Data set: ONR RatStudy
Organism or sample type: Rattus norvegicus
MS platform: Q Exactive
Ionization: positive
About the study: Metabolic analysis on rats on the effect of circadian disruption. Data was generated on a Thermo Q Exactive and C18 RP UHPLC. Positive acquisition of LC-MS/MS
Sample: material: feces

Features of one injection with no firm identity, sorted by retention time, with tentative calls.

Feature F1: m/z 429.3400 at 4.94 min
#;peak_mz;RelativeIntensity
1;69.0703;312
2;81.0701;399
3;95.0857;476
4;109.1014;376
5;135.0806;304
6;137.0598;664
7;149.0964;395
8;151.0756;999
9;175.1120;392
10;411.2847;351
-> Candidate ion formulas, none certain: C25H49O3S+, score 0.23. Low-mass fragments fit 109.1014 C8H13+, 95.0857 C7H11+, 81.0701 C6H9+, 69.0703 C5H9+.

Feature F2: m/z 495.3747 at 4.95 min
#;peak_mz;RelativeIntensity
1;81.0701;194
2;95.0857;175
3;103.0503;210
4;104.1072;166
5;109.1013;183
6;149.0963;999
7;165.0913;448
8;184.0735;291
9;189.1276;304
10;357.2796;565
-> Low-mass fragments fit 109.1013 C8H13+, 104.1072 C5H14NO+, 95.0857 C7H11+, 81.0701 C6H9+.

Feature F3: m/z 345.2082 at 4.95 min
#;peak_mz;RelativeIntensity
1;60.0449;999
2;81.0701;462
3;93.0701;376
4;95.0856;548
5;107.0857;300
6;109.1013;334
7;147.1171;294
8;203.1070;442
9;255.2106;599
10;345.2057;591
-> Best ion formula, uncertain: C21H29O4+.
Fragment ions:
m/z 81.0701 C6H9+
m/z 93.0701 C7H9+
m/z 95.0856 C7H11+
m/z 107.0857 C8H11+
m/z 109.1013 C8H13+
m/z 147.1171 C11H15+
m/z 203.1070 C13H15O2+
m/z 255.2106 C19H27+ (C2H2O4 lost)
m/z 345.2057 C21H29O4+ (precursor)

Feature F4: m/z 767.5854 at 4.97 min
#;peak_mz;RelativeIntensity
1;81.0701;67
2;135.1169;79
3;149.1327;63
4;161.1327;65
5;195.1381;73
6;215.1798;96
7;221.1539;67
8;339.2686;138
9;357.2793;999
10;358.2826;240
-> [M+H]+ of C48H78O7; a weak lead is CC(CCC(=O)OC1CCC2(C)C(CCC3C2CC(O)C2(C)C(C(C)CCC(=O)O)CCC32)C1)C1CCC2C3CCC4CC(O)CCC4(C)C3CC(O)C12C or something close to it. Likely class: Steroids and steroid derivatives.
Fragment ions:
m/z 81.0701 C6H9+
m/z 135.1169 C10H15+
m/z 149.1327 C11H17+
m/z 161.1327 C12H17+
m/z 195.1381 C12H19O2+
m/z 215.1798 C16H23+
m/z 221.1539 C14H21O2+
m/z 339.2686 C24H35O+
m/z 357.2793 C24H37O2+

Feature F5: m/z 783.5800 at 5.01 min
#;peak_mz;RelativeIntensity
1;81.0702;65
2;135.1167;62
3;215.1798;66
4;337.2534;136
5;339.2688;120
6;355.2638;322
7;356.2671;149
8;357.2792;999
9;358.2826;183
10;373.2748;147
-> [M+H]+ of C48H78O8; a weak lead is CC(CCC(=O)O)C1CCC2C3C(O)CC4CC(OC(=O)CCC(C)C5CCC6C7C(O)CC8CC(O)CCC8(C)C7CC(O)C56C)CCC4(C)C3CCC12C or something close to it.
Fragment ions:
m/z 81.0702 C6H9+
m/z 135.1167 C10H15+
m/z 215.1798 C16H23+
m/z 337.2534 C24H33O+
m/z 339.2688 C24H35O+
m/z 355.2638 C24H35O2+
m/z 357.2792 C24H37O2+
m/z 373.2748 C24H37O3+
Candidates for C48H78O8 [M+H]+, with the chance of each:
CC(CCC(=O)O)C1CCC2C3C(O)CC4CC(OC(=O)CCC(C)C5CCC6C7C(O)CC8CC(O)CCC8(C)C7CC(O)C56C)CCC4(C)C3CCC12C (38%)
CC(CCC(=O)OC1CCC2(C)C(C1)CC(O)C1C2CC(O)C2(C)C(C(C)CCC(=O)O)CCC12)C1CCC2C3CCC4CC(O)CCC4(C)C3CC(O)C12C (10%)
CC(CCC(=O)OC1CCC2(C)C(C1)CC(O)C1C2CC(O)C2(C)C(C(C)CCC(=O)O)CCC12)C1CCC2C3C(O)CC4CC(O)CCC4(C)C3CCC12C (7%)
none of these (45%)

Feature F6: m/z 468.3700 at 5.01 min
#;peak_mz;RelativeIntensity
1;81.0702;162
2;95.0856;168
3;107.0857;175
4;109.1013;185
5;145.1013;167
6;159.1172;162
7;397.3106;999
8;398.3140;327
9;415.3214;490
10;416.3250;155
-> [M+NH4]+ of C27H46O5, probably trihydroxycholestanoic acid, CC(CCCC(C)C1CCC2C3C(O)CC4CC(O)CCC4(C)C3CC(O)C12C)C(=O)O. Likely class: Steroids and steroid derivatives.
Fragment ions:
m/z 81.0702 C6H9+
m/z 95.0856 C7H11+
m/z 107.0857 C8H11+
m/z 109.1013 C8H13+
m/z 145.1013 C11H13+
m/z 159.1172 C12H15+
m/z 397.3106 C27H41O2+ (H9NO3 lost)
m/z 415.3214 C27H43O3+ (2 H2O + NH3 lost)
Candidates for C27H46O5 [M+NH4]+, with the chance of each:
trihydroxycholestanoic acid, CC(CCCC(C)C1CCC2C3C(O)CC4CC(O)CCC4(C)C3CC(O)C12C)C(=O)O (76%)
CC(CCCC(C)C1CC(O)C2C3C(O)CC4CC(O)CCC4(C)C3CCC12C)C(=O)O (3%)
none of these (21%)

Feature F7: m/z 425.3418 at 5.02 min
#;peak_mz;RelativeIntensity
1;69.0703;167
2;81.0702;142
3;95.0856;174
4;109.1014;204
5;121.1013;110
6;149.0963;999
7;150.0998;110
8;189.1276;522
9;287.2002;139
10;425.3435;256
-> Ion C29H45O2+, likely [M+H]+ of C29H44O2; structure open.
Fragment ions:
m/z 69.0703 C5H9+
m/z 81.0702 C6H9+
m/z 95.0856 C7H11+
m/z 109.1014 C8H13+
m/z 121.1013 C9H13+
m/z 149.0963 C10H13O+
m/z 189.1276 C13H17O+
m/z 287.2002 C19H27O2+
m/z 425.3435 C29H45O2+ (precursor)
Candidates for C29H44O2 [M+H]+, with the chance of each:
alpha-Tocotrienol, CC(C)=CCCC(C)=CCCC(C)=CCCC1(C)CCc2c(C)c(O)c(C)c(C)c2O1 (44%)
CC(=CCCC(C)=CCCC(C)=CCCC1(C)CCc2c(C)cc(C)c(C)c2O1)CO (in silico) (3%)
none of these (53%)

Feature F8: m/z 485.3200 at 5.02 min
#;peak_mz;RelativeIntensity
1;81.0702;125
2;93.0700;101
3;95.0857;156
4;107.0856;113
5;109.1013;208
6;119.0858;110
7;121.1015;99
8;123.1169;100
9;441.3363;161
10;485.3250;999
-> Best ion formula, uncertain: C28H46NaO5+. Another ion of the same compound would help confirm this.
Fragment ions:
m/z 81.0702 C6H9+
m/z 93.0700 C7H9+
m/z 95.0857 C7H11+
m/z 107.0856 C8H11+
m/z 109.1013 C8H13+
m/z 119.0858 C9H11+
m/z 121.1015 C9H13+
m/z 123.1169 C9H15+
m/z 441.3363 C27H46NaO3+ (CO2 lost)
m/z 485.3250 C28H46NaO5+ (precursor)

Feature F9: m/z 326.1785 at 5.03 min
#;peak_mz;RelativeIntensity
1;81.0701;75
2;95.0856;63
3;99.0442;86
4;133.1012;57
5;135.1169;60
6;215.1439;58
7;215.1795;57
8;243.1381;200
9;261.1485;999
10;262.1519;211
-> Candidate ion formulas, none certain: C17H28NO3S+, score 0.38. Low-mass fragments fit 135.1169 C10H15+, 133.1012 C10H13+, 95.0856 C7H11+, 81.0701 C6H9+.

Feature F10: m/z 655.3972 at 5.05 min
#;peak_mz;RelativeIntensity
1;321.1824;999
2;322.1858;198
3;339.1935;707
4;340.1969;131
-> Best ion formula, uncertain: C40H56NaO6+.
Fragment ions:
m/z 321.1824 C20H26NaO2+

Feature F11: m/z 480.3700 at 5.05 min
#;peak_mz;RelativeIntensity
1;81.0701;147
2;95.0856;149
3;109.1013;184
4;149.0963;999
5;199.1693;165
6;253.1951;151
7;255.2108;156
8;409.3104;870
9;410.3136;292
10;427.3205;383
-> Ion C28H50NO5+, likely [M+NH4]+ of C28H46O5; structure open. A better scan would help confirm this.
Fragment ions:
m/z 81.0701 C6H9+
m/z 95.0856 C7H11+
m/z 109.1013 C8H13+
m/z 149.0963 C10H13O+
m/z 199.1693 C12H23O2+
m/z 253.1951 C19H25+
m/z 255.2108 C19H27+
m/z 409.3104 C28H41O2+ (H9NO3 lost)
m/z 427.3205 C28H43O3+ (2 H2O + NH3 lost)

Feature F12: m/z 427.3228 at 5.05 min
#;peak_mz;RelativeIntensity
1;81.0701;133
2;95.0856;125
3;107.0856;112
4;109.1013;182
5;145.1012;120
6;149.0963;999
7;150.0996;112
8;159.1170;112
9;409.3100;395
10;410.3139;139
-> Composition C28H43O3+; not identified further. A better scan would help confirm this.
Fragment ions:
m/z 81.0701 C6H9+
m/z 95.0856 C7H11+
m/z 107.0856 C8H11+
m/z 109.1013 C8H13+
m/z 145.1012 C11H13+
m/z 149.0963 C10H13O+
m/z 159.1170 C12H15+
m/z 409.3100 C28H41O2+ (H2O lost)

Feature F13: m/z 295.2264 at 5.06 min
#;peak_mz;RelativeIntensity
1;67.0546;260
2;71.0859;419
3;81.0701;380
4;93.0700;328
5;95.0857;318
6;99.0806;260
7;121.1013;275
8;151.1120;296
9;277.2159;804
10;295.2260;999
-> Ion C18H31O3+, likely [M+H]+ of C18H30O3; structure open. Likely class: Fatty Acyls.
Fragment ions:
m/z 67.0546 C5H7+
m/z 71.0859 C5H11+
m/z 81.0701 C6H9+
m/z 93.0700 C7H9+
m/z 95.0857 C7H11+
m/z 99.0806 C6H11O+
m/z 121.1013 C9H13+
m/z 151.1120 C10H15O+
m/z 277.2159 C18H29O2+ (H2O lost)
m/z 295.2260 C18H31O3+ (precursor)

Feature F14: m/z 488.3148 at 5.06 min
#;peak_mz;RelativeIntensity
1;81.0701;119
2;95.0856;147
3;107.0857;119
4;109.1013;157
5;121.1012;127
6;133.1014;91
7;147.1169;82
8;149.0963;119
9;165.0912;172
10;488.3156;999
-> Candidate ion formulas, none certain: C32H42NO3+, score 0.21. Low-mass fragments fit 147.1169 C11H15+, 133.1014 C10H13+, 121.1012 C9H13+, 109.1013 C8H13+, 107.0857 C8H11+, 95.0856 C7H11+, 81.0701 C6H9+.

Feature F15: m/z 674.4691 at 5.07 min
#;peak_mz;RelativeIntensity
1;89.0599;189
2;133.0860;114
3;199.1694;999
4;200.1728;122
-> [M+NH4]+ of C32H64O13, probably CCCCCCCCCC(=O)OCCOCCOCCOCCOCCOCCOCCOCCOCCOCCOCCO. Likely class: Fatty Acyls.
Fragment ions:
m/z 89.0599 C4H9O2+ (*CCOCCO)
m/z 133.0860 C6H13O3+ (*CCOCCOCCO)
m/z 199.1694 C12H23O2+ (*CCOC(=O)CCCCCCCCC)
Candidates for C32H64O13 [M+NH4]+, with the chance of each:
CCCCCCCCCC(=O)OCCOCCOCCOCCOCCOCCOCCOCCOCCOCCOCCO (75%)
none of these (25%)
